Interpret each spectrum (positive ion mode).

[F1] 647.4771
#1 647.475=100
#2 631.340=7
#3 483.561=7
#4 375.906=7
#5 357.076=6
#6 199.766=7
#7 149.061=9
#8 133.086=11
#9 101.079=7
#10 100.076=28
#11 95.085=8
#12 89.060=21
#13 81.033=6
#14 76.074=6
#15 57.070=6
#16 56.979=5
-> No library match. Formula candidates: C34H68N2O7P+, score 0.14. Fragments with one fitting formula: 133.086 C6H13O3+, 100.076 C5H10NO+, 95.085 C7H11+, 89.060 C4H9O2+, 81.033 C5H5O+, 57.070 C4H9+. It comes off at 6.2 min.

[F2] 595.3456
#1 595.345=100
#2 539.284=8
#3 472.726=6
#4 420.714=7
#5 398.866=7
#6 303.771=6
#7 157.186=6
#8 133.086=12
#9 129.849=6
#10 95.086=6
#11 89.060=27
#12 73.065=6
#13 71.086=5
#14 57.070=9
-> Tentative composition C30H52NaO10+. It comes off at 6.9 min.
Annotated peaks: 57.070 C4H9+ | 71.086 C5H11+ | 73.065 C4H9O+ | 89.060 C4H9O2+ | 95.086 C7H11+ | 133.086 C6H13O3+ | 539.284 C26H44NaO10+ | 595.345 precursor

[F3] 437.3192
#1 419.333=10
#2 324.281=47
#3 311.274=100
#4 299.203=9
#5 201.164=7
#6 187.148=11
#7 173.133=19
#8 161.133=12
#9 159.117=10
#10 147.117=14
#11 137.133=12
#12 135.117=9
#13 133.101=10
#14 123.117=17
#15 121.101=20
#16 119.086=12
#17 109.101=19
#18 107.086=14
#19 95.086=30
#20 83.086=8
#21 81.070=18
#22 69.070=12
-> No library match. Formula candidates: C33H41+, score 0.08. Fragments with one fitting formula: 173.133 C13H17+, 161.133 C12H17+, 159.117 C12H15+, 147.117 C11H15+, 137.133 C10H17+, 135.117 C10H15+, 133.101 C10H13+, 123.117 C9H15+, 121.101 C9H13+, 119.086 C9H11+, 109.101 C8H13+, 107.086 C8H11+, 95.086 C7H11+, 83.086 C6H11+, 81.070 C6H9+, 69.070 C5H9+. It comes off at 6.8 min.

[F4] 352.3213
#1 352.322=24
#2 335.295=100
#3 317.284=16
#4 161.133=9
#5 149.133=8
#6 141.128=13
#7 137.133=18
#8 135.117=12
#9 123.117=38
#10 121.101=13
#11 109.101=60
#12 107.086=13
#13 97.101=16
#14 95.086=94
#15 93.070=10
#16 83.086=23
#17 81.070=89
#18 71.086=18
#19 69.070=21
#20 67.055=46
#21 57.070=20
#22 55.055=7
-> A weak lead: FA 22:3, C22H38O2, [M+NH4]+. It comes off at 6.2 min.
Annotated peaks: 55.055 C4H7+ | 57.070 C4H9+ | 67.055 C5H7+ | 69.070 C5H9+ | 71.086 C5H11+ | 81.070 C6H9+ | 83.086 C6H11+ | 93.070 C7H9+ | 95.086 C7H11+ | 97.101 C7H13+ | 107.086 C8H11+ | 109.101 C8H13+ | 121.101 C9H13+ | 123.117 C9H15+ | 135.117 C10H15+ | 137.133 C10H17+ | 141.128 C9H17O+ | 149.133 C11H17+ | 161.133 C12H17+ | 317.284 C22H37O+ | 335.295 C22H39O2+ | 352.322 precursor

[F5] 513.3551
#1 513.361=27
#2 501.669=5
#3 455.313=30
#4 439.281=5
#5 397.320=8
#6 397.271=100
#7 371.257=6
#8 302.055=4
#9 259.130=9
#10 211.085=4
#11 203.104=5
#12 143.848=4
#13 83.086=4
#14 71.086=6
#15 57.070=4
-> Tentative composition C30H50NaO5+. It comes off at 6.4 min.
Annotated peaks: 57.070 C4H9+ | 71.086 C5H11+ | 83.086 C6H11+ | 203.104 C11H16NaO2+ | 259.130 C14H20NaO3+ | 371.257 C22H36NaO3+ | 397.271 C24H38NaO3+ | 455.313 C27H44NaO4+ | 513.361 precursor

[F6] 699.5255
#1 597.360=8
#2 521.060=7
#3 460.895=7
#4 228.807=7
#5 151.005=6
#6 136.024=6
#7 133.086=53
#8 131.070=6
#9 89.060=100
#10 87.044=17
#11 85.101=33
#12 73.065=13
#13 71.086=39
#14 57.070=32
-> [M+H]+ of C36H74O12; a weak lead is CCCCCCCCCCCCCCOCCOCCOCCOCCOCCOCCOCCOCCOCCOCCOCCO or something close to it. Class: Organooxygen compounds. It comes off at 6.2 min.
Annotated peaks: 57.070 C4H9+ | 71.086 C5H11+ | 73.065 C4H9O+ | 85.101 C6H13+ | 87.044 C4H7O2+ | 89.060 C4H9O2+ | 131.070 C6H11O3+ | 133.086 C6H13O3+
Structure candidates for C36H74O12 [M+H]+, most likely first: CCCCCCCCCCCCCCOCCOCCOCCOCCOCCOCCOCCOCCOCCOCCOCCO, p=0.53 | CCCCCCCCCCCCOCCCCOCCOCCOCCOCCOCCOCCOCCOCCOCCOCCO, p=0.04 | not listed, p=0.43

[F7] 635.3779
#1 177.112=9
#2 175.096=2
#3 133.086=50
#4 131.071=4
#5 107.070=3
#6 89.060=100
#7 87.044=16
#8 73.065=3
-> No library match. Formula candidates: C35H55O10+, score 0.22. Fragments with one fitting formula: 133.086 C6H13O3+, 89.060 C4H9O2+, 87.044 C4H7O2+. It comes off at 5.9 min.

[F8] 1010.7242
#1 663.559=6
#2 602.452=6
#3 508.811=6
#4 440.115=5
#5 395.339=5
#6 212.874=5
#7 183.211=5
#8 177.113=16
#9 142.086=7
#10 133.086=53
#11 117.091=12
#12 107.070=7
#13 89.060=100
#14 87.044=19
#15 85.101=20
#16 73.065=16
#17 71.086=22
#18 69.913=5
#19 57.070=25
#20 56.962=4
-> Likely formula C49H100O19 ([M+NH4]+, ion C49H104NO19+). It comes off at 5.9 min.
Annotated peaks: 57.070 C4H9+ | 71.086 C5H11+ | 73.065 C4H9O+ | 85.101 C6H13+ | 87.044 C4H7O2+ | 89.060 C4H9O2+ | 107.070 C4H11O3+ | 117.091 C6H13O2+ | 133.086 C6H13O3+ | 177.113 C8H17O4+ | 183.211 C13H27+
Structure candidates for C49H100O19 [M+NH4]+, most likely first: CCCCCCCCCCCCCOCCOCCOCCOCCOCCOCCOCCOCCOCCOCCOCCOCCOCCOCCOCCOCCOCCOCCO, p=0.18 | CC(C)CCCCCCCCCCOCCOCCOCCOCCOCCOCCOCCOCCOCCOCCOCCOCCOCCOCCOCCOCCOCCOCCO, p=0.05 | not listed, p=0.77

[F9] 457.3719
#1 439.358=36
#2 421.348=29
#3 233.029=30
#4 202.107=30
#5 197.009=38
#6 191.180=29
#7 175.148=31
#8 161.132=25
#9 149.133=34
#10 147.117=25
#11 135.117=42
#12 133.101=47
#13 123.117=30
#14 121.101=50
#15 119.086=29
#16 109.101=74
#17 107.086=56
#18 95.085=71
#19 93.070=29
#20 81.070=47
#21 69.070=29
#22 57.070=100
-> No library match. Formula candidates: C27H53O3S+, score 0.27. Fragments with one fitting formula: 161.132 C12H17+, 149.133 C11H17+, 147.117 C11H15+, 135.117 C10H15+, 133.101 C10H13+, 123.117 C9H15+, 121.101 C9H13+, 119.086 C9H11+, 109.101 C8H13+, 107.086 C8H11+, 95.085 C7H11+, 93.070 C7H9+, 81.070 C6H9+, 69.070 C5H9+, 57.070 C4H9+. It comes off at 6.5 min.

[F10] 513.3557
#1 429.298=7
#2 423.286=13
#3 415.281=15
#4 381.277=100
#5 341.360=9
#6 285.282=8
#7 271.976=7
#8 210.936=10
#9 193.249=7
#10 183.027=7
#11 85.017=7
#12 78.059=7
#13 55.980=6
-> Tentative composition C30H50NaO5+. This ion alone may not settle the call. It comes off at 6.9 min.
Annotated peaks: 183.027 C6H8NaO5+ | 381.277 C24H38NaO2+ | 415.281 C24H40NaO4+ | 423.286 C26H40NaO3+ | 429.298 C25H42NaO4+

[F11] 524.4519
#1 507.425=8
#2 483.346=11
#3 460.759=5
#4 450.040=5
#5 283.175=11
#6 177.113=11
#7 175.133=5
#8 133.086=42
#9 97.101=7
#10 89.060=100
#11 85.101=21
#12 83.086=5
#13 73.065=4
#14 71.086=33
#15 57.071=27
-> [M+NH4]+ of C28H58O7; a weak lead is CCCCCCCCCCCCCCCCOCCOCCOCCOCCOCCOCCO or something close to it. Class: Organooxygen compounds. It comes off at 7.0 min.
Annotated peaks: 57.071 C4H9+ | 71.086 C5H11+ | 83.086 C6H11+ | 85.101 C6H13+ | 97.101 C7H13+ | 175.133 C9H19O3+ | 283.175 C12H27O7+ | 507.425 C28H59O7+
Structure candidates for C28H58O7 [M+NH4]+, most likely first: CCCCCCCCCCCCCCCCOCCOCCOCCOCCOCCOCCO, p=0.65 | not listed, p=0.35

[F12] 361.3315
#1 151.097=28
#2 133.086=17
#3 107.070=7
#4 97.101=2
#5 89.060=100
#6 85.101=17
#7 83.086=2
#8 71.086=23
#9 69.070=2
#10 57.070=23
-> [M+H]+ of C21H44O4; a weak lead is 2-[2-(2-pentadecoxyethoxy)ethoxy]ethanol, CCCCCCCCCCCCCCCOCCOCCOCCO or something close to it. Class: Organooxygen compounds. It comes off at 6.8 min.
Annotated peaks: 57.070 C4H9+ | 71.086 C5H11+ | 85.101 C6H13+ | 107.070 C4H11O3+ | 151.097 C6H15O4+
Structure candidates for C21H44O4 [M+H]+, most likely first: 2-[2-(2-pentadecoxyethoxy)ethoxy]ethanol, CCCCCCCCCCCCCCCOCCOCCOCCO, p=0.67 | not listed, p=0.33

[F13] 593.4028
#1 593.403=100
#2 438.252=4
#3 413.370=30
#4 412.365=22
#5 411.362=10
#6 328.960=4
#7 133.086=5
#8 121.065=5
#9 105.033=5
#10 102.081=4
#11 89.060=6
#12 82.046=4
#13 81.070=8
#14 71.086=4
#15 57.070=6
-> Ion formula C32H58NaO8+; adduct and structure open. This ion alone may not settle the call. It comes off at 6.4 min.

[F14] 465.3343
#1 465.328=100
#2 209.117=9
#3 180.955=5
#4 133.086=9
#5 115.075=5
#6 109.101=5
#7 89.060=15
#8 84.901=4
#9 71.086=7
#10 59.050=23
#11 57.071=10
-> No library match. Formula: undetermined. Fragments with one fitting formula: 133.086 C6H13O3+, 115.075 C6H11O2+, 109.101 C8H13+, 89.060 C4H9O2+, 71.086 C5H11+, 59.050 C3H7O+. It comes off at 7.0 min.

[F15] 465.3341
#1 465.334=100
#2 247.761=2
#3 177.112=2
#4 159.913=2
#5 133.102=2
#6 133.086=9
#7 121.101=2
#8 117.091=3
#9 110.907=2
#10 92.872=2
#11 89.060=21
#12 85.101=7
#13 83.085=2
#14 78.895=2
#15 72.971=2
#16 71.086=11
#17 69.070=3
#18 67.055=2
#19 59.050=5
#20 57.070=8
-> Tentative composition C29H46NaO3+. This ion alone may not settle the call. It comes off at 6.3 min.
Annotated peaks: 57.070 C4H9+ | 59.050 C3H7O+ | 67.055 C5H7+ | 69.070 C5H9+ | 71.086 C5H11+ | 83.085 C6H11+ | 85.101 C6H13+ | 117.091 C6H13O2+ | 121.101 C9H13+ | 133.102 C10H13+ | 465.334 precursor

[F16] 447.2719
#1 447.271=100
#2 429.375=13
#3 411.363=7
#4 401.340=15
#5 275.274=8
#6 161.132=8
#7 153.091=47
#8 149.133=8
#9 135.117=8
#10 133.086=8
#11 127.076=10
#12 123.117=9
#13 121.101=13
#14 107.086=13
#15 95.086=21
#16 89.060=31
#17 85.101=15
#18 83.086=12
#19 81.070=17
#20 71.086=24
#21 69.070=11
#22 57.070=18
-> Tentative composition C24H40NaO6+. This ion alone may not settle the call. It comes off at 6.2 min.
Annotated peaks: 57.070 C4H9+ | 69.070 C5H9+ | 71.086 C5H11+ | 81.070 C6H9+ | 83.086 C6H11+ | 85.101 C6H13+ | 95.086 C7H11+ | 107.086 C8H11+ | 121.101 C9H13+ | 123.117 C9H15+ | 127.076 C7H11O2+ | 135.117 C10H15+ | 149.133 C11H17+ | 153.091 C9H13O2+ | 161.132 C12H17+ | 275.274 C20H35+ | 447.271 precursor

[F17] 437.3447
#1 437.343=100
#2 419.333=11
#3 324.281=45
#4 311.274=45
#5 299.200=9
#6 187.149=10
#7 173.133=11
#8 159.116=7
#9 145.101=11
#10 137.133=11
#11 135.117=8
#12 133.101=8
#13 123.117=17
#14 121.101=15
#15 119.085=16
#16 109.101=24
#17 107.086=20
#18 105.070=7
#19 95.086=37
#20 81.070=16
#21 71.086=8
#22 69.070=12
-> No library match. Formula candidates: C27H49O2S+, score 0.71. If C27H49O2S+: peaks explained: 187.149 C14H19+, 173.133 C13H17+, 159.116 C12H15+, 145.101 C11H13+, 137.133 C10H17+, 135.117 C10H15+, 133.101 C10H13+, 123.117 C9H15+, 121.101 C9H13+, 119.085 C9H11+, 109.101 C8H13+, 107.086 C8H11+, 105.070 C8H9+, 95.086 C7H11+, 81.070 C6H9+, 71.086 C5H11+, 69.070 C5H9+. It comes off at 6.8 min.

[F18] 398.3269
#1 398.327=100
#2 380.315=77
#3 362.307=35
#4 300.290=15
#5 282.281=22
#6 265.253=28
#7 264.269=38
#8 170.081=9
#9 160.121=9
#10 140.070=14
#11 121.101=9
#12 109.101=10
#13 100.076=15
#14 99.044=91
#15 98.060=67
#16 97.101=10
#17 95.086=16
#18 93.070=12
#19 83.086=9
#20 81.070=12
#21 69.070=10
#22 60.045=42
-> A weak lead: Cer 23:1;O4, C23H45NO5, [M+H-H2O]+. It comes off at 6.3 min.
Annotated peaks: 60.045 C2H6NO+ | 69.070 C5H9+ | 81.070 C6H9+ | 83.086 C6H11+ | 93.070 C7H9+ | 95.086 C7H11+ | 97.101 C7H13+ | 98.060 C5H8NO+ | 99.044 C5H7O2+ | 100.076 C5H10NO+ | 109.101 C8H13+ | 121.101 C9H13+ | 140.070 C7H10NO2+ | 170.081 C8H12NO3+ | 264.269 C18H34N+ | 265.253 C18H33O+ | 300.290 C18H38NO2+ | 362.307 C23H40NO2+ | 398.327 precursor

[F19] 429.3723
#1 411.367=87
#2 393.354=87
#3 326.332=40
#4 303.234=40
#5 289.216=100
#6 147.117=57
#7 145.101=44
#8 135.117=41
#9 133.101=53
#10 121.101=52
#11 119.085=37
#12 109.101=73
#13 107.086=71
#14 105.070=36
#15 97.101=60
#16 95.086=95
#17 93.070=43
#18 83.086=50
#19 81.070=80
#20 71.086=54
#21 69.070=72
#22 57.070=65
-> Likely formula C29H48O2 ([M+H]+, ion C29H49O2+). Class: Steroids and steroid derivatives. It comes off at 6.1 min.
Annotated peaks: 57.070 C4H9+ | 69.070 C5H9+ | 71.086 C5H11+ | 81.070 C6H9+ | 83.086 C6H11+ | 93.070 C7H9+ | 95.086 C7H11+ | 97.101 C7H13+ | 105.070 C8H9+ | 107.086 C8H11+ | 109.101 C8H13+ | 119.085 C9H11+ | 121.101 C9H13+ | 133.101 C10H13+ | 135.117 C10H15+ | 145.101 C11H13+ | 147.117 C11H15+ | 289.216 C19H29O2+
Structure candidates for C29H48O2 [M+H]+, most likely first: 6alpha-hydroxystigmast-4-en-3-one, CCC(CCC(C)C1CCC2C3CC(O)C4=CC(=O)CCC4(C)C3CCC12C)C(C)C, p=0.06 | CCC(CCC(C)C1CCC2C3C(=O)C=C4CC(O)CCC4(C)C3CCC12C)C(C)C, p=0.06 | not listed, p=0.88

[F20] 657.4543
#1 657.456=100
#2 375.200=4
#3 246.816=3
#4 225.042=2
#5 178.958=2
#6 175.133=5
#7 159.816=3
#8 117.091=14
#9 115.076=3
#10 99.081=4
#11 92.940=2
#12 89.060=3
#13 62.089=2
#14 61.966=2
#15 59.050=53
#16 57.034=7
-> Likely formula C34H66O10 ([M+Na]+, ion C34H66NaO10+). Class: Fatty Acyls. This ion alone may not settle the call. It comes off at 6.7 min.
Annotated peaks: 57.034 C3H5O+ | 59.050 C3H7O+ | 99.081 C6H11O+ | 115.076 C6H11O2+ | 117.091 C6H13O2+ | 175.133 C9H19O3+ | 375.200 C16H32NaO8+ | 657.456 precursor

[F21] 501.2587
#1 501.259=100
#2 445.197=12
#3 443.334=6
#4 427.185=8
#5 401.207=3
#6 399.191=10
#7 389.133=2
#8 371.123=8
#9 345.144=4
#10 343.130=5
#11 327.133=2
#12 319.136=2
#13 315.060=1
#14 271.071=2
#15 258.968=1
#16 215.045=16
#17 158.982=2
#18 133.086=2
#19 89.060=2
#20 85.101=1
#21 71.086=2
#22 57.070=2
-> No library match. Formula candidates: C23H43NaO8P+, score 0.17. Precursor loses C4H8 to 445.197. Fragments with one fitting formula: 133.086 C6H13O3+, 89.060 C4H9O2+, 85.101 C6H13+, 71.086 C5H11+, 57.070 C4H9+. It comes off at 5.9 min.

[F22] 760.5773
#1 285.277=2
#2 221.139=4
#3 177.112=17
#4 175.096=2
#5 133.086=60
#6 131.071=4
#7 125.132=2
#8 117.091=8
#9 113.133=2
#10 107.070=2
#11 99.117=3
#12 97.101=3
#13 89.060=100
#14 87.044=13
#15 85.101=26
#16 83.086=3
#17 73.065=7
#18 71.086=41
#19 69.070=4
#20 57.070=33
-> [M+NH4]+ of C38H78O13; a weak lead is CCCCCCCCCCCCCCOCCOCCOCCOCCOCCOCCOCCOCCOCCOCCOCCOCCO or something close to it. Class: Organooxygen compounds. It comes off at 6.0 min.
Annotated peaks: 57.070 C4H9+ | 71.086 C5H11+ | 73.065 C4H9O+ | 85.101 C6H13+ | 87.044 C4H7O2+ | 89.060 C4H9O2+ | 117.091 C6H13O2+ | 131.071 C6H11O3+ | 133.086 C6H13O3+ | 177.112 C8H17O4+
Structure candidates for C38H78O13 [M+NH4]+, most likely first: CCCCCCCCCCCCCCOCCOCCOCCOCCOCCOCCOCCOCCOCCOCCOCCOCCO, p=0.53 | not listed, p=0.47

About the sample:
Organism or sample type: Homo sapiens
Instrument: Q Exactive
Preparation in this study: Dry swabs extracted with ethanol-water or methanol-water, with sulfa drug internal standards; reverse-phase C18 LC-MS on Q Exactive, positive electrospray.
Material: skin swab
Extract: ethanol-water (1:1)
Time: day 10
Method: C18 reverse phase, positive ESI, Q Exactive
Treatment: bacteriophage therapy with antibiotics
Clinical group: Staphylococcus aureus device infection
Title: Bacteriophage
